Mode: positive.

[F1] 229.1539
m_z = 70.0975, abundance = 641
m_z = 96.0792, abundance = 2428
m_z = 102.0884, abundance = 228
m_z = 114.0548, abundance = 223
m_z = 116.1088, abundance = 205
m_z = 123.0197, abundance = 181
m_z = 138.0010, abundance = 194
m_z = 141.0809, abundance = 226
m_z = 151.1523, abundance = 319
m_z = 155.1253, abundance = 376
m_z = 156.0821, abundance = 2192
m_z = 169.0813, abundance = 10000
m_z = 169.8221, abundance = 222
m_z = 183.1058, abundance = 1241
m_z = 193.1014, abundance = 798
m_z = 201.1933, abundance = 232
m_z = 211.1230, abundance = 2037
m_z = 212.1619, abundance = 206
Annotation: Composition C11H21N2O3+; not identified further. This scan alone may not settle the call. Some main peaks are unassigned, so the spectrum may be mixed. It comes off at 323 s.

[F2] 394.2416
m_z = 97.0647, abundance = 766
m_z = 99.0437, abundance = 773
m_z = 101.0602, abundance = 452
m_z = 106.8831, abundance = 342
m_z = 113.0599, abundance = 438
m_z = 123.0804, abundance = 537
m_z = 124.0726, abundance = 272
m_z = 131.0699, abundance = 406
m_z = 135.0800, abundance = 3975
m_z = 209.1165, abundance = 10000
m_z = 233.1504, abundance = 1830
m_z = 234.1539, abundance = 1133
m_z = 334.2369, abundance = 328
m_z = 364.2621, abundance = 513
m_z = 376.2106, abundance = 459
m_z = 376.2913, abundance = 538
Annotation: Candidate ion formulas, none certain: C18H36NO8+ 0.44. It comes off at 307 s.

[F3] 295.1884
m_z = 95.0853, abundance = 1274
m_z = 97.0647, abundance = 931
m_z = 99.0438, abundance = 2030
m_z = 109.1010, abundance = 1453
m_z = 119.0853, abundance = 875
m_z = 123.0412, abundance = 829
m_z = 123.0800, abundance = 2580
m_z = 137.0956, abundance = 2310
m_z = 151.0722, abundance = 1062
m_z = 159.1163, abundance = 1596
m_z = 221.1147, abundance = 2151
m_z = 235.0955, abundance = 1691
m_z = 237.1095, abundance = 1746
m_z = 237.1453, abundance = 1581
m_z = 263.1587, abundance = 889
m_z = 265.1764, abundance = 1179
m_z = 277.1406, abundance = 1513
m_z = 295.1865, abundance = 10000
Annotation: Low-mass fragments fit 159.1163 C12H15+, 119.0853 C9H11+, 109.1010 C8H13+, 95.0853 C7H11+. It comes off at 293 s.

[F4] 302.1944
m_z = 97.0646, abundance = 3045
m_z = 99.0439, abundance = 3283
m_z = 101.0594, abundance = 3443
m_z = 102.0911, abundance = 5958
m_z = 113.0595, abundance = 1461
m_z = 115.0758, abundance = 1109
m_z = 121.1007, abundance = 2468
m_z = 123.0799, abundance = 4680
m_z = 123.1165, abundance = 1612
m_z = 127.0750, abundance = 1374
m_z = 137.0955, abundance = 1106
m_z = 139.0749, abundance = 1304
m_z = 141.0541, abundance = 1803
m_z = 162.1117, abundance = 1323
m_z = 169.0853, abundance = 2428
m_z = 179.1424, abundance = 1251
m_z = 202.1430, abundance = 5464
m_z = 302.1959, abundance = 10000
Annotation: Tentative composition C15H28NO5+. Confidence 0.76. It comes off at 291 s.
Peaks:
  m/z 302.1959 precursor
  m/z 202.1430 C10H20NO3+
  m/z 179.1424 C12H19O+
  m/z 169.0853 C9H13O3+
  m/z 162.1117 C7H16NO3+
  m/z 141.0541 C7H9O3+
  m/z 139.0749 C8H11O2+
  m/z 137.0955 C9H13O+
  m/z 127.0750 C7H11O2+
  m/z 123.1165 C9H15+
  m/z 123.0799 C8H11O+
  m/z 121.1007 C9H13+
  m/z 115.0758 C6H11O2+
  m/z 113.0595 C6H9O2+
  m/z 102.0911 C5H12NO+
  m/z 101.0594 C5H9O2+
  m/z 99.0439 C5H7O2+
  m/z 97.0646 C6H9O+

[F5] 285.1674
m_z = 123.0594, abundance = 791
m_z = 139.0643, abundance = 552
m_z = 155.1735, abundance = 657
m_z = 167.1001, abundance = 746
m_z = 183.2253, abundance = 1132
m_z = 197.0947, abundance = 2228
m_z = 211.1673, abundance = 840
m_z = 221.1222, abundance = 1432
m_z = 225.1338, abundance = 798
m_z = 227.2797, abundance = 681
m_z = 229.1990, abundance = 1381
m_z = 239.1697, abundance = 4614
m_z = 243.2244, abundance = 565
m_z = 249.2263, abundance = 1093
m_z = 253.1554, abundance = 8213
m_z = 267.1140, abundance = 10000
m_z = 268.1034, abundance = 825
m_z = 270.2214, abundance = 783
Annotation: Tentative composition C15H25O5+. This scan alone may not settle the call. Some main peaks are unassigned, so the spectrum may be mixed. It comes off at 283 s.

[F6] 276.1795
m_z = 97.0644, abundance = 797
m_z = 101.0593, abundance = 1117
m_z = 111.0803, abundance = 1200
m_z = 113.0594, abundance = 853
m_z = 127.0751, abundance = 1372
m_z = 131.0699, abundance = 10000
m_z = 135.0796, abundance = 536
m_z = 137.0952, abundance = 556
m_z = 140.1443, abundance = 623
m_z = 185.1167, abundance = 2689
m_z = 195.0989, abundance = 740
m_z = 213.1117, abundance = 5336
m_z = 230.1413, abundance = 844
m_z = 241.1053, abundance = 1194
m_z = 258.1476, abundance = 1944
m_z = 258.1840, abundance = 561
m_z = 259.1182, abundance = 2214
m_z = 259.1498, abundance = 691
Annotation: Neutral losses: C3H9NO2 to 185.1167. Candidate ion formulas, none certain: C13H26NO5+ 0.56. If C13H26NO5+: main product ions: 213.1117 C11H17O4+, 185.1167 C10H17O3+, 137.0952 C9H13O+, 135.0796 C9H11O+, 131.0699 C6H11O3+, 127.0751 C7H11O2+, 113.0594 C6H9O2+, 111.0803 C7H11O+, 101.0593 C5H9O2+, 97.0644 C6H9O+. It comes off at 308 s.

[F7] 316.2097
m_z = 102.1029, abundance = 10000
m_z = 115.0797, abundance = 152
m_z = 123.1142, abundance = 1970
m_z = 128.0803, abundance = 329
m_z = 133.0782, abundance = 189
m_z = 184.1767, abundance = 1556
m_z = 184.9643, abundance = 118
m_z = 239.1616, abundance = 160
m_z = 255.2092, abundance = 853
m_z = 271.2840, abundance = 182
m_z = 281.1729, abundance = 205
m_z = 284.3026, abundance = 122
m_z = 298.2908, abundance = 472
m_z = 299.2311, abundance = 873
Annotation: Composition C16H30NO5+; not identified further. This scan alone may not settle the call. Confidence 0.94. It comes off at 281 s.

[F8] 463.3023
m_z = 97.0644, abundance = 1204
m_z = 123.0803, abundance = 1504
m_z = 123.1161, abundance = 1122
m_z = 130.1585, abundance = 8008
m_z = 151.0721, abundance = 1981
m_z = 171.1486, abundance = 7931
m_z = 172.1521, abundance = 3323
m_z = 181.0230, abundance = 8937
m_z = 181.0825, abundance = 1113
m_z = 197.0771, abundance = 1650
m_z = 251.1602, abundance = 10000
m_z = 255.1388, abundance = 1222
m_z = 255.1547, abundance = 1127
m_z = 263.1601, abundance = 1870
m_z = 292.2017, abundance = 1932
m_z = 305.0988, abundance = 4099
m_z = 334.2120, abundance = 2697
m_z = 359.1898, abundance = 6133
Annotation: Low-mass fragments fit 130.1585 C8H20N+, 123.1161 C9H15+. It comes off at 341 s.

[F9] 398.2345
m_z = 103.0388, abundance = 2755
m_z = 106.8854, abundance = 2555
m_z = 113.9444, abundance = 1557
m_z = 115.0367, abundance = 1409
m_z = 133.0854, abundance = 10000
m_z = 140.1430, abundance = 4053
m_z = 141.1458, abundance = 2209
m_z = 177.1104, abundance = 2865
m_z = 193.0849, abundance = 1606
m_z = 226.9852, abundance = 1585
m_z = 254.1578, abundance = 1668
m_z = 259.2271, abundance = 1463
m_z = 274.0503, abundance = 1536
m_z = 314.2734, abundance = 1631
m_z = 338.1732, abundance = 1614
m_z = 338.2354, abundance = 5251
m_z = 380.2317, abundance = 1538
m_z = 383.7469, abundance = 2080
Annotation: Low-mass fragments fit 140.1430 C9H18N+, 103.0388 C4H7O3+. Candidate ion formulas, none certain: C21H36NO4S+ 0.26. It comes off at 272 s.

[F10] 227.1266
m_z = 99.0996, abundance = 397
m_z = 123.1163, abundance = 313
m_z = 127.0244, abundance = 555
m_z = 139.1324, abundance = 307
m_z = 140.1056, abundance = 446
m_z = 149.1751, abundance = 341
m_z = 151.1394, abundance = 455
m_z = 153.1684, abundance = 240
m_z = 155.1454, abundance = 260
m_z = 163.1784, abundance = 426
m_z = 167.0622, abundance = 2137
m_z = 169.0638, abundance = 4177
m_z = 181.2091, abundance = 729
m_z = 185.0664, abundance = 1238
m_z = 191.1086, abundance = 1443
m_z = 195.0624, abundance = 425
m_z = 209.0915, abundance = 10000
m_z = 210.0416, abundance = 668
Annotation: Composition C12H19O4+; not identified further. This scan alone may not settle the call. Some main peaks are unassigned, so the spectrum may be mixed. It comes off at 299 s.

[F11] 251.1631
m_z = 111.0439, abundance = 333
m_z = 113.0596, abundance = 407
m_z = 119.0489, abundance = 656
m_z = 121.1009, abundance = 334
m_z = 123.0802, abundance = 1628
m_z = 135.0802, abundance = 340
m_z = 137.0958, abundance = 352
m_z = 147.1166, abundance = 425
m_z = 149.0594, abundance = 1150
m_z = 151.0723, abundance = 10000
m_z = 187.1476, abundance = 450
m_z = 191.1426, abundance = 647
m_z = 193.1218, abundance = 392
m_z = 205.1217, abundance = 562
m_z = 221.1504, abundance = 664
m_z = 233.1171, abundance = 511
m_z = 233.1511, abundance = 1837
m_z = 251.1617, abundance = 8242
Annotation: Tentative composition C15H23O3+. It comes off at 329 s.

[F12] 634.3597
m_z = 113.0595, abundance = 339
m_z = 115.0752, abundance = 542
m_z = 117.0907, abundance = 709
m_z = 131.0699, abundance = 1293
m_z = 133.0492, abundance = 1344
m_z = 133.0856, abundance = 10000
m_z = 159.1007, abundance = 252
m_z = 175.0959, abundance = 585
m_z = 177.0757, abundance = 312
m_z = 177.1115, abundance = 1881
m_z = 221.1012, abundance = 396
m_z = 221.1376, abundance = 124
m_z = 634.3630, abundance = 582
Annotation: Ion C27H56NO15+, likely [M+NH4]+ of C27H52O15; structure open. Confidence 0.88. It comes off at 281 s.
Ranked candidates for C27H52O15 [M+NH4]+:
  C=COCCOCCOCCOCCOCCOCCOCCOCCOCCOCCOCCOCCOC(=O)O (in silico) 9%
  CC(=O)OCCOCCOCCOCCOCCOCCOCCOCCOCCOCCOCCOCCC(=O)O 3%
  C=COC(=O)OCCOCCOCCOCCOCCOCCOCCOCCOCCOCCOCCOCCO (in silico) 3%
  not listed 85%
Peaks:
  m/z 634.3630 precursor
  m/z 177.1115 C8H17O4+
  m/z 175.0959 C8H15O4+
  m/z 133.0856 C6H13O3+
  m/z 133.0492 C5H9O4+
  m/z 131.0699 C6H11O3+
  m/z 117.0907 C6H13O2+
  m/z 115.0752 C6H11O2+

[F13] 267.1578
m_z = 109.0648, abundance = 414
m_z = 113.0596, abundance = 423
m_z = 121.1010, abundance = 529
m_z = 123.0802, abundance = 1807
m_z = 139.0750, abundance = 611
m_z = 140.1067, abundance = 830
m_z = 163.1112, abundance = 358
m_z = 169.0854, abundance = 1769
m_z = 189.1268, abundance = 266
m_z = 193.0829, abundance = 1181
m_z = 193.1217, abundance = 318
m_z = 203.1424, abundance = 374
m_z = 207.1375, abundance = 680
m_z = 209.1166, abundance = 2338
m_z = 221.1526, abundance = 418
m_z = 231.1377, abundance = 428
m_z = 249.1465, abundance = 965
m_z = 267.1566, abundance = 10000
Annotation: Ion C15H23O4+, likely [M+H]+ of C15H22O4; structure open. Confidence 0.87. It comes off at 306 s.
Peaks:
  m/z 267.1566 precursor
  m/z 249.1465 C15H21O3+ loss of H2O
  m/z 231.1377 C15H19O2+ loss of 2 H2O
  m/z 221.1526 C14H21O2+ loss of CH2O2
  m/z 209.1166 C12H17O3+ loss of C3H6O
  m/z 207.1375 C13H19O2+ loss of C2H4O2
  m/z 203.1424 C14H19O+ loss of CH2O2 + H2O
  m/z 193.1217 C12H17O2+ loss of C3H6O2
  m/z 189.1268 C13H17O+ loss of C2H6O3
  m/z 169.0854 C9H13O3+ loss of C6H10O
  m/z 163.1112 C11H15O+
  m/z 139.0750 C8H11O2+
  m/z 123.0802 C8H11O+
  m/z 121.1010 C9H13+
  m/z 113.0596 C6H9O2+
  m/z 109.0648 C7H9O+

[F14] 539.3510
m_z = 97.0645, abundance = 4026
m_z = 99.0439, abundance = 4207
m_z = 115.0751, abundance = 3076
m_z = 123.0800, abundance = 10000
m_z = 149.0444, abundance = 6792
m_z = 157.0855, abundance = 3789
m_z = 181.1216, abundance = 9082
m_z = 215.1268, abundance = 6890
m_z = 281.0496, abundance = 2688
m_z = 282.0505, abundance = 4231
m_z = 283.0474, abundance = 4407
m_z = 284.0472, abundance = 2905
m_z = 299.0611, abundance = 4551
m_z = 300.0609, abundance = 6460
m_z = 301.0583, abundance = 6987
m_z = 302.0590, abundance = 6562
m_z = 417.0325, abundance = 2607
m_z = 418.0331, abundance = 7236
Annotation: Unassigned. It comes off at 300 s.

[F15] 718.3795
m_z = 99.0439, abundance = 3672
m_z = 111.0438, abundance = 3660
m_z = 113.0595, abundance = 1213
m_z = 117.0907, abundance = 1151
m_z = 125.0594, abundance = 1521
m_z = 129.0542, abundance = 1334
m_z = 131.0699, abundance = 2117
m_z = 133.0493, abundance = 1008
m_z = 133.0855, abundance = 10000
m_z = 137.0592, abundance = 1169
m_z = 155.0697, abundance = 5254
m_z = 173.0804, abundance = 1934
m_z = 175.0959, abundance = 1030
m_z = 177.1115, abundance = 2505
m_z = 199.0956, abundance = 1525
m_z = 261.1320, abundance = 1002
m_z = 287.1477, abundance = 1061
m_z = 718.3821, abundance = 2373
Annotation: Ion C31H60NO17+, likely [M+NH4]+ of C31H56O17; structure open. Confidence 0.83. It comes off at 283 s.
Peaks:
  m/z 718.3821 precursor
  m/z 287.1477 C14H23O6+
  m/z 261.1320 C12H21O6+
  m/z 199.0956 C10H15O4+
  m/z 177.1115 C8H17O4+
  m/z 175.0959 C8H15O4+
  m/z 173.0804 C8H13O4+
  m/z 155.0697 C8H11O3+
  m/z 137.0592 C8H9O2+
  m/z 133.0855 C6H13O3+
  m/z 133.0493 C5H9O4+
  m/z 131.0699 C6H11O3+
  m/z 129.0542 C6H9O3+
  m/z 125.0594 C7H9O2+
  m/z 117.0907 C6H13O2+
  m/z 113.0595 C6H9O2+
  m/z 111.0438 C6H7O2+
  m/z 99.0439 C5H7O2+

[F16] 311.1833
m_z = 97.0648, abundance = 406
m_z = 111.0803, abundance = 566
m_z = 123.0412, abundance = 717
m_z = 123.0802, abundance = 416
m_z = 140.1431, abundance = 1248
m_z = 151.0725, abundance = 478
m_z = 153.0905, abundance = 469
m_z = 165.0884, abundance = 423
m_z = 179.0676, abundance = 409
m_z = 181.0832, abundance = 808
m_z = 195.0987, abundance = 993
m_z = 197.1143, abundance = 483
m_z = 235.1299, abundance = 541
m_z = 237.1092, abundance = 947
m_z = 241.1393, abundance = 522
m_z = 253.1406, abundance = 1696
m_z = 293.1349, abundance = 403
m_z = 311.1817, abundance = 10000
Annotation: Low-mass fragments fit 140.1431 C9H18N+. It comes off at 288 s.

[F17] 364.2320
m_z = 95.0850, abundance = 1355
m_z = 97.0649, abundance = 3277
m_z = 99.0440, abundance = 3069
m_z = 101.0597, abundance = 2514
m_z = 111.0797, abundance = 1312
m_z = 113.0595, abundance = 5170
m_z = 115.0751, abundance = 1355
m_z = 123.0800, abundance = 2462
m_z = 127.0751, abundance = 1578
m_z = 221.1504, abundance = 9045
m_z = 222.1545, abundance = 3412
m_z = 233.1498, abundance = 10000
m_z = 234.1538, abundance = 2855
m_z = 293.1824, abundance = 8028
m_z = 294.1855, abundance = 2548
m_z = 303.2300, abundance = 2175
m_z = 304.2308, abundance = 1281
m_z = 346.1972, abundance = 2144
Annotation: Low-mass fragments fit 95.0850 C7H11+. It comes off at 310 s.

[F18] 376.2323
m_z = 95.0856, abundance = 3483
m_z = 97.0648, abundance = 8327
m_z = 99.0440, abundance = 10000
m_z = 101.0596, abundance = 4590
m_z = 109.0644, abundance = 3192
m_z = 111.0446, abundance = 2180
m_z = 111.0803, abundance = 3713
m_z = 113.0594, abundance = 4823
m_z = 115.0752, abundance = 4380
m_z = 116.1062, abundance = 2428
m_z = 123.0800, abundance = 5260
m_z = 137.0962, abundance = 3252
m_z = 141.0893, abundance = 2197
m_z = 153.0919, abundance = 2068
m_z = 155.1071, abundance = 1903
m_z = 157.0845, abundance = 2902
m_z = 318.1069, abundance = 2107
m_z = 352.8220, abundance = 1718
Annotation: Tentative composition C18H34NO7+. Confidence 0.70. It comes off at 314 s.
Peaks:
  m/z 157.0845 C8H13O3+
  m/z 155.1071 C9H15O2+
  m/z 137.0962 C9H13O+
  m/z 123.0800 C8H11O+
  m/z 116.1062 C6H14NO+
  m/z 115.0752 C6H11O2+
  m/z 113.0594 C6H9O2+
  m/z 111.0803 C7H11O+
  m/z 111.0446 C6H7O2+
  m/z 109.0644 C7H9O+
  m/z 101.0596 C5H9O2+
  m/z 99.0440 C5H7O2+
  m/z 97.0648 C6H9O+
  m/z 95.0856 C7H11+

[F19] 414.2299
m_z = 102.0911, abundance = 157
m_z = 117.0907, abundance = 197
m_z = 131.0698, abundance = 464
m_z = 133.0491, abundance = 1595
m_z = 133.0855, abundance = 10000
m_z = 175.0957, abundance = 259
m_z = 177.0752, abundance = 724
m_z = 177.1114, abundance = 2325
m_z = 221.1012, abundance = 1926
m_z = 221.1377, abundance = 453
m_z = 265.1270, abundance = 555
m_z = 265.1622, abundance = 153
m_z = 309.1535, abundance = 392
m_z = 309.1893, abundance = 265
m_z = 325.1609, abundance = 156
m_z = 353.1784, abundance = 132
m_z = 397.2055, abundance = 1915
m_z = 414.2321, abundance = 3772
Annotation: Neutral losses: NH3 to 397.2055. Candidate ion formulas, none certain: C21H36NO5S+ 0.80; C17H36NO10+ 0.18. The first would be C21H32O5S as [M+NH4]+. If C21H36NO5S+: assigned ions: 397.2055 C21H33O5S+, 265.1270 C15H21O2S+, 177.0752 C7H13O5+, 133.0491 C5H9O4+, 131.0698 C6H11O3+. It comes off at 270 s.

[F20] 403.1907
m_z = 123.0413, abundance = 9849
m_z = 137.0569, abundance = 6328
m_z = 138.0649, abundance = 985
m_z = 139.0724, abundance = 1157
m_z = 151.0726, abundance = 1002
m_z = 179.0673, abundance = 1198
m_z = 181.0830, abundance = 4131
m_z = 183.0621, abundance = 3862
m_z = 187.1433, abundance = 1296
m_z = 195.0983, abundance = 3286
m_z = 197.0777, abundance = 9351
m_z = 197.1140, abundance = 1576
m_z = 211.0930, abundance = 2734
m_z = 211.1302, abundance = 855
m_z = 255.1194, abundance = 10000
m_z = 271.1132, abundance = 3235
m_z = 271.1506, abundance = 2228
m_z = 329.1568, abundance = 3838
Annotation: Ion C17H32NaO9+, likely [M+Na]+ of C17H32O9; structure open. Confidence 0.77. It comes off at 265 s.
Peaks:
  m/z 271.1506 C12H24NaO5+
  m/z 271.1132 C11H20NaO6+
  m/z 255.1194 C11H20NaO5+
  m/z 211.1302 C10H20NaO3+
  m/z 211.0930 C9H16NaO4+
  m/z 197.1140 C9H18NaO3+
  m/z 197.0777 C8H14NaO4+
  m/z 195.0983 C9H16NaO3+
  m/z 183.0621 C7H12NaO4+
  m/z 181.0830 C8H14NaO3+
  m/z 179.0673 C8H12NaO3+
  m/z 151.0726 C7H12NaO2+
  m/z 139.0724 C6H12NaO2+
  m/z 137.0569 C6H10NaO2+
  m/z 123.0413 C5H8NaO2+

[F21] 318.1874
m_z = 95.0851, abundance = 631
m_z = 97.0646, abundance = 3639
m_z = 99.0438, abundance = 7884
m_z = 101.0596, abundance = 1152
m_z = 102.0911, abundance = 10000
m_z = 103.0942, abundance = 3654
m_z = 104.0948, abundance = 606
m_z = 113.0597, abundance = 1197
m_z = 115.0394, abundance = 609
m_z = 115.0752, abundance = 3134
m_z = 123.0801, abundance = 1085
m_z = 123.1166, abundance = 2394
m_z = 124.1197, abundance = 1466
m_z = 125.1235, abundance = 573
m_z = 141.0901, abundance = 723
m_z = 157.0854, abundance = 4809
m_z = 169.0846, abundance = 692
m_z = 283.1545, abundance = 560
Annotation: Tentative composition C15H28NO6+. Confidence 0.50. It comes off at 285 s.
Peaks:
  m/z 283.1545 C15H23O5+ loss of H2O + NH3
  m/z 169.0846 C9H13O3+
  m/z 157.0854 C8H13O3+
  m/z 141.0901 C8H13O2+
  m/z 123.1166 C9H15+
  m/z 123.0801 C8H11O+
  m/z 115.0752 C6H11O2+
  m/z 115.0394 C5H7O3+
  m/z 113.0597 C6H9O2+
  m/z 101.0596 C5H9O2+
  m/z 99.0438 C5H7O2+
  m/z 97.0646 C6H9O+
  m/z 95.0851 C7H11+

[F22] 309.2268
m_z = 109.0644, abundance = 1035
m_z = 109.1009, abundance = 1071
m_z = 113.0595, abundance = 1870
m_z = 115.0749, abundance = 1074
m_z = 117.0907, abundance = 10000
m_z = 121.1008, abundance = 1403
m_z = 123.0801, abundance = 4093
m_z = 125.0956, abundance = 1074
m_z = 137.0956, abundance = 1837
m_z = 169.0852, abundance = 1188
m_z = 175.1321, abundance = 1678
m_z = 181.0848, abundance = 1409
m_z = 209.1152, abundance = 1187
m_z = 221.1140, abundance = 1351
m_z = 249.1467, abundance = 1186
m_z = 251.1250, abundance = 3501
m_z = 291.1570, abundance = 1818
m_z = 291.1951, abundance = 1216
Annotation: Tentatively PPG (5), CC(O)COC(C)COC(C)COC(C)COC(C)CO or a related isomer (C15H32O6, [M+H]+). Confidence 0.51. It comes off at 320 s.
Ranked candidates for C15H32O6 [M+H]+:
  PPG (5), CC(O)COC(C)COC(C)COC(C)COC(C)CO 24%
  1,2,3-Tris((1-ethoxy)ethoxy)propane, CCOC(C)OCC(COC(C)OCC)OC(C)OCC 8%
  not listed 68%
Peaks:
  m/z 175.1321 C9H19O3+
  m/z 169.0852 C9H13O3+
  m/z 137.0956 C9H13O+
  m/z 125.0956 C8H13O+
  m/z 123.0801 C8H11O+
  m/z 121.1008 C9H13+
  m/z 117.0907 C6H13O2+
  m/z 115.0749 C6H11O2+
  m/z 113.0595 C6H9O2+
  m/z 109.1009 C8H13+
  m/z 109.0644 C7H9O+

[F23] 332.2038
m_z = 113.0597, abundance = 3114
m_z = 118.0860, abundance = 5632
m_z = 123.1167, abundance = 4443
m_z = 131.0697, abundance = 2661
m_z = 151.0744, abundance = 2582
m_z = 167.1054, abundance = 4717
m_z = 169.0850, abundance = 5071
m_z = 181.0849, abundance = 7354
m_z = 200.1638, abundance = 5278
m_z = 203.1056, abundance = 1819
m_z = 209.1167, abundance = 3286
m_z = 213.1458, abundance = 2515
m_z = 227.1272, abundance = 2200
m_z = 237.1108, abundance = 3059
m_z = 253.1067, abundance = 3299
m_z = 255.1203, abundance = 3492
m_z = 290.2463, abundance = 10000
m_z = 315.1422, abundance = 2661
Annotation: Low-mass fragments fit 123.1167 C9H15+, 118.0860 C5H12NO2+. It comes off at 289 s.

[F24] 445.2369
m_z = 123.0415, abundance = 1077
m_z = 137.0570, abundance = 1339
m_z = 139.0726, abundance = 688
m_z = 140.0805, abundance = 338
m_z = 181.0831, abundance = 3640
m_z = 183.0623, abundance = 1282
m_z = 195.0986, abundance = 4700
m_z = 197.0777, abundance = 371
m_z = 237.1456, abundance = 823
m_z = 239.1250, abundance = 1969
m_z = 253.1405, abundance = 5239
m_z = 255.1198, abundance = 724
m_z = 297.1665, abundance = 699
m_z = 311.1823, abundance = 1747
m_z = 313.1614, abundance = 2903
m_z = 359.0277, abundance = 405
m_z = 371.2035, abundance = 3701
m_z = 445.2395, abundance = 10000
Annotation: Tentative composition C20H38NaO9+. Confidence 0.69. It comes off at 274 s.
Peaks:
  m/z 445.2395 precursor
  m/z 313.1614 C14H26NaO6+
  m/z 311.1823 C15H28NaO5+
  m/z 297.1665 C14H26NaO5+
  m/z 255.1198 C11H20NaO5+
  m/z 253.1405 C12H22NaO4+
  m/z 239.1250 C11H20NaO4+
  m/z 237.1456 C12H22NaO3+
  m/z 197.0777 C8H14NaO4+
  m/z 195.0986 C9H16NaO3+
  m/z 183.0623 C7H12NaO4+
  m/z 181.0831 C8H14NaO3+
  m/z 139.0726 C6H12NaO2+
  m/z 137.0570 C6H10NaO2+
  m/z 123.0415 C5H8NaO2+

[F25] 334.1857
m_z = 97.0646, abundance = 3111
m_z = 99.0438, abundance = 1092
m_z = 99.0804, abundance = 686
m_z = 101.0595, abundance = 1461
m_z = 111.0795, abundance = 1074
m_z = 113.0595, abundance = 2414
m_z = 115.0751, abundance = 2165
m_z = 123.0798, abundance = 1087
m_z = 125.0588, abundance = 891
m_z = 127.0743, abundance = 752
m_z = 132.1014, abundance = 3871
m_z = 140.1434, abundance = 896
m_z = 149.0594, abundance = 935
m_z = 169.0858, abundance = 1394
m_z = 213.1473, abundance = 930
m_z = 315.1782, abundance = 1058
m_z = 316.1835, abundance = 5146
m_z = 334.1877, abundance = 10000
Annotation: Tentative composition C15H28NO7+. This spectrum alone may not be enough to confirm it. Confidence 0.82. It comes off at 327 s.
Peaks:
  m/z 334.1877 precursor
  m/z 213.1473 C12H21O3+
  m/z 169.0858 C9H13O3+
  m/z 149.0594 C9H9O2+
  m/z 127.0743 C7H11O2+
  m/z 125.0588 C7H9O2+
  m/z 123.0798 C8H11O+
  m/z 115.0751 C6H11O2+
  m/z 113.0595 C6H9O2+
  m/z 111.0795 C7H11O+
  m/z 101.0595 C5H9O2+
  m/z 99.0804 C6H11O+
  m/z 99.0438 C5H7O2+
  m/z 97.0646 C6H9O+

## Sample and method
Organism or sample type: Homo sapiens
MS platform: LTQ Orbitrap Velos
Method: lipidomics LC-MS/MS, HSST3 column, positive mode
Treatment: mock infection (control)
Material: primary lung fibroblasts
Time: 36 h
Study: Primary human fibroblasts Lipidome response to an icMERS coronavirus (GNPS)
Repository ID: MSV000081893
